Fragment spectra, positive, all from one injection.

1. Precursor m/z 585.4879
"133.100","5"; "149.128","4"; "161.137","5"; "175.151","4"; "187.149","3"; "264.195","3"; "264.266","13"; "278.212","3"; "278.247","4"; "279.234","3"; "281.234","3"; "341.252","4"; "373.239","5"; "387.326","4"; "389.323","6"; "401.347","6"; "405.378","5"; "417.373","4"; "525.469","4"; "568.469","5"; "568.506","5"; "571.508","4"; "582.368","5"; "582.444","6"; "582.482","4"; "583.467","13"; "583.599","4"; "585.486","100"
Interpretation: Tentative composition C38H65O4+. RT = 13.2 min

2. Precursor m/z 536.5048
"81.065","3"; "91.046","3"; "171.123","3"; "236.229","6"; "250.254","7"; "251.247","3"; "252.271","5"; "253.290","4"; "254.248","4" C16H32NO+; "256.252","3"; "262.253","100" C18H32N+; "263.259","22"; "264.270","7"; "280.262","22" C18H34NO+; "312.258","4"; "500.484","10"; "515.457","3"; "517.493","4"; "518.494","88"; "519.501","26"; "520.492","4"; "520.521","3"; "533.335","4"; "534.477","4"; "536.499","3" precursor
Interpretation: C34H66NO3+; most likely C34H65NO3 as [M+H]+. No structure assigned. Likely class: Sphingolipids. A better scan would help confirm this. RT = 13.2 min

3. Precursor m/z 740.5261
"106.060","5"; "121.101","6" C9H13+; "154.920","5"; "184.072","12" C5H15NO4P+; "189.129","5"; "219.142","6"; "241.182","5"; "259.069","5"; "282.279","5" C18H36NO+; "303.227","5"; "313.269","27"; "337.268","5"; "361.278","10"; "573.492","5"; "595.490","5"; "599.503","100" C39H67O4+; "600.507","37"; "600.595","5"; "601.505","9"; "609.491","8"; "641.448","5" C36H66O7P+ (C5H9NO lost); "681.463","5"; "726.583","5"; "737.495","10"; "737.557","16"; "738.510","6"; "738.568","12"; "740.520","64" precursor
Interpretation: Composition C41H75NO8P+; not identified further. Likely class: Glycerophospholipids. A better scan would help confirm this. RT = 13.2 min

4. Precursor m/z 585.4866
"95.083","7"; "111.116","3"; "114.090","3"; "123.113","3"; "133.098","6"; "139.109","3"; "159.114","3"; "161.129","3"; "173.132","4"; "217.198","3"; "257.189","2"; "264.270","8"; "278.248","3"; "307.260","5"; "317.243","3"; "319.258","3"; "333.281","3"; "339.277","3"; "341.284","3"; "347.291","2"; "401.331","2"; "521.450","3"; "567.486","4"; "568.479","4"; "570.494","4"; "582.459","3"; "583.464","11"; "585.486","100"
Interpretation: Tentative composition C38H65O4+. A better scan would help confirm this. RT = 13.2 min

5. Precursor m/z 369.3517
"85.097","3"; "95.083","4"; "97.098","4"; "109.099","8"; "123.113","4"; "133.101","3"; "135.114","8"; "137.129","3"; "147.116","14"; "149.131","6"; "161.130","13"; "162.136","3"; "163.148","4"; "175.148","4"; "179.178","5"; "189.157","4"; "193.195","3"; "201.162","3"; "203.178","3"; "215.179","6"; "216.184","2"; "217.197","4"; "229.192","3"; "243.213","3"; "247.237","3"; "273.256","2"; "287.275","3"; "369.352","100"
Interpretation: Composition C27H45+; not identified further. RT = 13.2 min

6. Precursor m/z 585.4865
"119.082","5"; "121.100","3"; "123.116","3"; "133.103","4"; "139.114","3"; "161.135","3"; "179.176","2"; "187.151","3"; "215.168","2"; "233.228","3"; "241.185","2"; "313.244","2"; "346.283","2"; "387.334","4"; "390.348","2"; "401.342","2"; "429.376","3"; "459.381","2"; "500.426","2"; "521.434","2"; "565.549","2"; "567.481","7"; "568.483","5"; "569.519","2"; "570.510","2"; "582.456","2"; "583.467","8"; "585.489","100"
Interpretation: Low-mass fragments fit 123.116 C9H15+, 121.100 C9H13+. RT = 13.2 min

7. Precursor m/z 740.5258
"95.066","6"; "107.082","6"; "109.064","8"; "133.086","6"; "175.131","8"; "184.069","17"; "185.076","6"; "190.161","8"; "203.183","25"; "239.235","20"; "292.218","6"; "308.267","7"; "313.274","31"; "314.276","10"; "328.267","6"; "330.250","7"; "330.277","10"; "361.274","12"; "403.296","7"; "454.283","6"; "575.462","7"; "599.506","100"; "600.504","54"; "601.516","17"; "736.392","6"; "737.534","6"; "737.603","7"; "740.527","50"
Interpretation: Losses from the precursor: C2H8NO4P to 599.506. Low-mass fragments fit 133.086 C6H13O3+. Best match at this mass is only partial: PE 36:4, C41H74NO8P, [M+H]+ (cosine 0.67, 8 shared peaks). RT = 13.2 min

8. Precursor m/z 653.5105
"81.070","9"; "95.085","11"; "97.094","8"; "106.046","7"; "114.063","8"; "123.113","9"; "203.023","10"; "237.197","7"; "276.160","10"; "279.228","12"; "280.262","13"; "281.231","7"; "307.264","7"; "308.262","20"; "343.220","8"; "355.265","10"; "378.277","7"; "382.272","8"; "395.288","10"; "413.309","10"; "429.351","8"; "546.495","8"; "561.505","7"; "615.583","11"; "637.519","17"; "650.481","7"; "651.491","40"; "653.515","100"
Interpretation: Low-mass fragments fit 95.085 C7H11+, 81.070 C6H9+. RT = 13.3 min

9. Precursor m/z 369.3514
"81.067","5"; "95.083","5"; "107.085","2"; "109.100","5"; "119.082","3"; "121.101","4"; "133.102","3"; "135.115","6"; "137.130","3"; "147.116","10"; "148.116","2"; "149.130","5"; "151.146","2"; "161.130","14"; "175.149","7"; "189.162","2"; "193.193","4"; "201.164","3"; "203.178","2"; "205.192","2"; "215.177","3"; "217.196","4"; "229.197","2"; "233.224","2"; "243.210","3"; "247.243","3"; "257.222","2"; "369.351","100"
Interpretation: Composition C27H45+; not identified further. A better scan would help confirm this. RT = 13.3 min

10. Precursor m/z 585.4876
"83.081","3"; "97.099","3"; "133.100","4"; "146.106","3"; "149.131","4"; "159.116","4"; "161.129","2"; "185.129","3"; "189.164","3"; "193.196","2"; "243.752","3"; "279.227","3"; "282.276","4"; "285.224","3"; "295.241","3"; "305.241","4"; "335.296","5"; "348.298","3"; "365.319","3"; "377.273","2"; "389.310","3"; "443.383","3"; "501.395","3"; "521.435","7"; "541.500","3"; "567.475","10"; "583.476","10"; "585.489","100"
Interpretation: Losses from the precursor: H2O to 567.475. Low-mass fragments fit 159.116 C12H15+, 149.131 C11H17+, 133.100 C10H13+. RT = 13.3 min

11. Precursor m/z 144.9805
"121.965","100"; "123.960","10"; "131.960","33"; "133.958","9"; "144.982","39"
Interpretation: Likely inorganic or metal-containing ion. RT = 13.3 min

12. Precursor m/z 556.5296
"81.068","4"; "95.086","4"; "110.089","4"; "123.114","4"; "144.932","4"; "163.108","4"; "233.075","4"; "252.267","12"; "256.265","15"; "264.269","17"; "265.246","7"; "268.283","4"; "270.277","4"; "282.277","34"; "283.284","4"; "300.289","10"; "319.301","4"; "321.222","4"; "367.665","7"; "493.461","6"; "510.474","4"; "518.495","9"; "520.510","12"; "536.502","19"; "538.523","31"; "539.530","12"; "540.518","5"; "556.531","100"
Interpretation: A weak lead: Cer 34:0;O3, C34H69NO4, [M+H]+. RT = 13.3 min

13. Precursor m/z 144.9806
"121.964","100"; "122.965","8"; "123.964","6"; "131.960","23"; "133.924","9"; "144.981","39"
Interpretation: Likely inorganic or metal-containing ion. RT = 13.3 min

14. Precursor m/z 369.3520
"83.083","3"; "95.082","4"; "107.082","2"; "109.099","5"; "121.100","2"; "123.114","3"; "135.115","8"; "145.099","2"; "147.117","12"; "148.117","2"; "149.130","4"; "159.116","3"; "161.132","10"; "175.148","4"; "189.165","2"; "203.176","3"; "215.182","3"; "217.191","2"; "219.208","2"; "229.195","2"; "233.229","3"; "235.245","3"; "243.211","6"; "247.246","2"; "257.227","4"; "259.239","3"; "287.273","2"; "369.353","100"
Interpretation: Low-mass fragments fit 161.132 C12H17+, 159.116 C12H15+, 135.115 C10H15+, 121.100 C9H13+. RT = 13.3 min

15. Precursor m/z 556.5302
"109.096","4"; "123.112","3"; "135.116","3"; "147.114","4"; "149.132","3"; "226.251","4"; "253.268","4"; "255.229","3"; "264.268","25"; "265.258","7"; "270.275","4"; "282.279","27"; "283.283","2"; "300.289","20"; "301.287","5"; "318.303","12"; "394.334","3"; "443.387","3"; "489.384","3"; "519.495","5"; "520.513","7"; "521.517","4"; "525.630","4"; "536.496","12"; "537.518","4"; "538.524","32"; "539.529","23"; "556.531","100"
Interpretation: Composition C34H70NO4+; not identified further. A better scan would help confirm this. RT = 13.3 min

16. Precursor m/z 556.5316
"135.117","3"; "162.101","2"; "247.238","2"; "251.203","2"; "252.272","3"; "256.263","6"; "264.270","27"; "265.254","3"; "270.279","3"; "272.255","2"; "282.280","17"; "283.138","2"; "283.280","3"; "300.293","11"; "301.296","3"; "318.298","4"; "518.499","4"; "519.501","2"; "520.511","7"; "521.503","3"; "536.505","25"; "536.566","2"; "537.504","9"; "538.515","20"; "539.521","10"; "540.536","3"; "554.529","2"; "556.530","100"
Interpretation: Composition C34H70NO4+; not identified further. A better scan would help confirm this. RT = 13.3 min

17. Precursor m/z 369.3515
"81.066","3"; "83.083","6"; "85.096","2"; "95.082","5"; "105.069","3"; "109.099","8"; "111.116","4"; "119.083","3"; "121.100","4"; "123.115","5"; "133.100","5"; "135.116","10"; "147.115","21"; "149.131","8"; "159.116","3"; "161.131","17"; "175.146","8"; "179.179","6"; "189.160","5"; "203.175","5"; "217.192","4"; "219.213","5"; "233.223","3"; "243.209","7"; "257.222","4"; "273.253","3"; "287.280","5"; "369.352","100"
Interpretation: Composition C27H45+; not identified further. A better scan would help confirm this. RT = 13.3 min

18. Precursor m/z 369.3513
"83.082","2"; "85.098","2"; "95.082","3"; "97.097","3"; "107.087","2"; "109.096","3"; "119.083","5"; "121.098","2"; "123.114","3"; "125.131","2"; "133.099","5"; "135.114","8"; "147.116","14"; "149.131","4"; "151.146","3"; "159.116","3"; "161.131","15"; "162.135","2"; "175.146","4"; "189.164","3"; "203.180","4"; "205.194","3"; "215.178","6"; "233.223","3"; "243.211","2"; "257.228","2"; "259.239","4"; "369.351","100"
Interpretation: Composition C27H45+; not identified further. A better scan would help confirm this. RT = 13.3 min

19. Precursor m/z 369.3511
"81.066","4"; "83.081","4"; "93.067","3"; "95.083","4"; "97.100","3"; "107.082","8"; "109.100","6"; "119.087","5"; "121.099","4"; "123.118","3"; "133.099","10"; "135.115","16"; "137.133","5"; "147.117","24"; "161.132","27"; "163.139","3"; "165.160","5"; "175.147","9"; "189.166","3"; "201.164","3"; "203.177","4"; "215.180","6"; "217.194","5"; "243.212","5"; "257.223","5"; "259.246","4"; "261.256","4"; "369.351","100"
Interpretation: Composition C27H45+; not identified further. A better scan would help confirm this. RT = 13.3 min

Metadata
Organism: Mus musculus
MS platform: maXis
Material: feces
Health: NASH, HCC, no IgA
Method: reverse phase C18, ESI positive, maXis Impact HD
Genotype: Iga knockout
Treatment: high-fat diet
Strain: C57Bl/6
Antibiotics: none
Time: 11 months
Extract: ethanol-water (9:1)
Dataset: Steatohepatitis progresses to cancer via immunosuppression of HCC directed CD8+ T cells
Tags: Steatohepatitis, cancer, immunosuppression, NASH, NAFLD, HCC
